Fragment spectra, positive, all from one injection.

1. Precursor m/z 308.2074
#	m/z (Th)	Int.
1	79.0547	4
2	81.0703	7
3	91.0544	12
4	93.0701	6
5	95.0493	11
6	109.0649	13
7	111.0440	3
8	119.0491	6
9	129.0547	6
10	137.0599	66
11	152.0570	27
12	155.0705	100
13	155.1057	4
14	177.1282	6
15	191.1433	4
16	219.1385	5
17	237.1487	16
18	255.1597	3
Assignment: Tentative composition C14H30NO6+. This spectrum alone may not be enough to confirm it. Elutes at 5.0 min.
Peak formulas, by exact mass: m/z 237.1487 C14H21O3+; m/z 219.1385 C14H19O2+; m/z 177.1282 C12H17O+; m/z 155.0705 C8H11O3+; m/z 137.0599 C8H9O2+; m/z 129.0547 C6H9O3+; m/z 119.0491 C8H7O+; m/z 109.0649 C7H9O+; m/z 95.0493 C6H7O+; m/z 93.0701 C7H9+; m/z 91.0544 C7H7+; m/z 81.0703 C6H9+

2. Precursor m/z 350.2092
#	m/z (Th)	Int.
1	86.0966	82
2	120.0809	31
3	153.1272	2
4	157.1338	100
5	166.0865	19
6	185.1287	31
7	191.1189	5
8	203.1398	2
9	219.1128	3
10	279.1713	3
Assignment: [M+H]+ of C18H27N3O4; probably Ile-Ala-Phe, CCC(C)C(N)C(=O)NC(C)C(=O)NC(Cc1ccccc1)C(=O)O or a near isomer. Class: Polypeptides. Elutes at 4.6 min.
Chance of each structure for C18H27N3O4 [M+H]+: 0.72 Ile-Ala-Phe, CCC(C)C(N)C(=O)NC(C)C(=O)NC(Cc1ccccc1)C(=O)O; 0.06 Leu-Ala-Phe, CC(C)CC(N)C(=O)NC(C)C(=O)NC(Cc1ccccc1)C(=O)O; 0.22 not listed
Peak formulas, by exact mass: m/z 191.1189 C11H15N2O+; m/z 185.1287 C9H17N2O2+; m/z 166.0865 C9H12NO2+; m/z 157.1338 C8H17N2O+; m/z 120.0809 C8H10N+; m/z 86.0966 C5H12N+

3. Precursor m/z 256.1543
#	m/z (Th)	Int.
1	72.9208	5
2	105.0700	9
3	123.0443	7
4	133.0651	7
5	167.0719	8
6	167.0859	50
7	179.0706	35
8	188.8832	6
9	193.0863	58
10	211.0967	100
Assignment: Losses from the precursor: C2H7N to 211.0967. Formula candidates: C13H22NO4+ 0.86. If C13H22NO4+: fragment formulas: 211.0967 C11H15O4+, 193.0863 C11H13O3+, 179.0706 C10H11O3+, 167.0859 C13H11+, 133.0651 C9H9O+, 123.0443 C7H7O2+, 105.0700 C8H9+. Elutes at 4.7 min.

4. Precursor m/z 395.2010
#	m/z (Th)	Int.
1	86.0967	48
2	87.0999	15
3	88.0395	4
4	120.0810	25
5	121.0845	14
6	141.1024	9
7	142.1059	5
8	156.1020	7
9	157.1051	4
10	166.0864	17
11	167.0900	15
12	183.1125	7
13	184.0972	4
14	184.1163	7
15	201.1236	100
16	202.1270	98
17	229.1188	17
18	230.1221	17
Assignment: [M+H]+ of C19H27N3O6; a weak lead is Asp-Leu-Phe, CC(C)CC(NC(=O)C(N)CC(=O)O)C(=O)NC(Cc1ccccc1)C(=O)O or something close to it. The selected precursor is its M+1 isotope peak. Elutes at 5.0 min.

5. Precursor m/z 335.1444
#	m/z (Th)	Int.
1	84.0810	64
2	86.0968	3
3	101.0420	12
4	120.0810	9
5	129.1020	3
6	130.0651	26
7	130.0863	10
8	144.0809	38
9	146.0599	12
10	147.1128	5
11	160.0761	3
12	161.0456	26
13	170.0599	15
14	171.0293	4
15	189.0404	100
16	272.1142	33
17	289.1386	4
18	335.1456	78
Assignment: Tentatively Lipoyllysine, NC(CCCCNC(=O)CCCCC1CCSS1)C(=O)O (C14H26N2O3S2, [M+H]+). Class: Dithiolanes. Elutes at 5.0 min.
Chance of each structure for C14H26N2O3S2 [M+H]+: 0.70 Lipoyllysine, NC(CCCCNC(=O)CCCCC1CCSS1)C(=O)O; 0.04 6-amino-2-[5-(dithiolan-3-yl)pentanoylamino]hexanoic acid, NCCCCC(NC(=O)CCCCC1CCSS1)C(=O)O; 0.26 not listed
Peak formulas, by exact mass: m/z 335.1456 C14H27N2O3S2+ precursor; m/z 272.1142 C13H22NOS2+; m/z 189.0404 C8H13OS2+; m/z 171.0293 C8H11S2+; m/z 170.0599 C11H8NO+; m/z 161.0456 C7H13S2+; m/z 147.1128 C6H15N2O2+; m/z 146.0599 C9H8NO+; m/z 144.0809 C10H10N+; m/z 130.0863 C6H12NO2+; m/z 130.0651 C9H8N+; m/z 120.0810 C8H10N+; m/z 101.0420 C5H9S+; m/z 84.0810 C5H10N+

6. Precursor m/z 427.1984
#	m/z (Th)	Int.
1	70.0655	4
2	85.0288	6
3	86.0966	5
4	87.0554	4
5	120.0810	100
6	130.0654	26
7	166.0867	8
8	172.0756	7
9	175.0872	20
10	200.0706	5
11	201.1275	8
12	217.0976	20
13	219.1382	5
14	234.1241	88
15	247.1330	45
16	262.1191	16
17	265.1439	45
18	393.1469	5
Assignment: [M+H]+ of C22H26N4O5; probably Asn-Phe-Phe, NC(=O)CC(N)C(=O)NC(Cc1ccccc1)C(=O)NC(Cc1ccccc1)C(=O)O or a near isomer. Class: Polypeptides. Elutes at 4.9 min.
Chance of each structure for C22H26N4O5 [M+H]+: 0.72 Asn-Phe-Phe, NC(=O)CC(N)C(=O)NC(Cc1ccccc1)C(=O)NC(Cc1ccccc1)C(=O)O; 0.28 not listed
Peak formulas, by exact mass: m/z 265.1439 C15H21O4+; m/z 262.1191 C13H16N3O3+; m/z 247.1330 C15H19O3+; m/z 234.1241 C12H16N3O2+; m/z 219.1382 C14H19O2+; m/z 217.0976 C12H13N2O2+; m/z 201.1275 C14H17O+; m/z 200.0706 C12H10NO2+; m/z 175.0872 C10H11N2O+; m/z 172.0756 C11H10NO+; m/z 166.0867 C9H12NO2+; m/z 130.0654 C9H8N+; m/z 120.0810 C8H10N+; m/z 86.0966 C5H12N+; m/z 85.0288 C4H5O2+

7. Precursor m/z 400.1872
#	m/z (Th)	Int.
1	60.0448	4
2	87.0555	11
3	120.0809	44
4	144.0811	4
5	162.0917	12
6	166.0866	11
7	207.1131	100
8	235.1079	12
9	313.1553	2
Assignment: [M+H]+ of C21H25N3O5; probably Ser-Phe-Phe, NC(CO)C(=O)NC(Cc1ccccc1)C(=O)NC(Cc1ccccc1)C(=O)O or a near isomer. Elutes at 5.0 min.
Chance of each structure for C21H25N3O5 [M+H]+: 0.78 Ser-Phe-Phe, NC(CO)C(=O)NC(Cc1ccccc1)C(=O)NC(Cc1ccccc1)C(=O)O; 0.22 not listed
Peak formulas, by exact mass: m/z 235.1079 C12H15N2O3+; m/z 207.1131 C11H15N2O2+; m/z 166.0866 C9H12NO2+; m/z 162.0917 C10H12NO+; m/z 120.0809 C8H10N+; m/z 87.0555 C3H7N2O+

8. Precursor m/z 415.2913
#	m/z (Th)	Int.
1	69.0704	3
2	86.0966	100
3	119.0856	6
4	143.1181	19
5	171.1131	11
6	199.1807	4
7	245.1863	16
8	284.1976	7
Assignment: [M+H]+ of C20H38N4O5; a weak lead is CC(C)CC(NC(=O)C(CC(C)C)NC(=O)C(NC(=O)C(C)N)C(C)C)C(=O)O or something close to it. Class: Polypeptides. Elutes at 5.0 min.
Peak formulas, by exact mass: m/z 284.1976 C14H26N3O3+; m/z 245.1863 C12H25N2O3+; m/z 199.1807 C11H23N2O+; m/z 171.1131 C8H15N2O2+; m/z 143.1181 C7H15N2O+; m/z 119.0856 C9H11+; m/z 86.0966 C5H12N+

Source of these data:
MS platform: Q Exactive
Study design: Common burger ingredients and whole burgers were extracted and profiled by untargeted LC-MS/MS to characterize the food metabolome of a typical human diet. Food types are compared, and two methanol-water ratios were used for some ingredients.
Material: Lettuce
Extract: methanol-water 1:1
Method: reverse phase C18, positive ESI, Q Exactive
Study: Burger ingredients common human diet
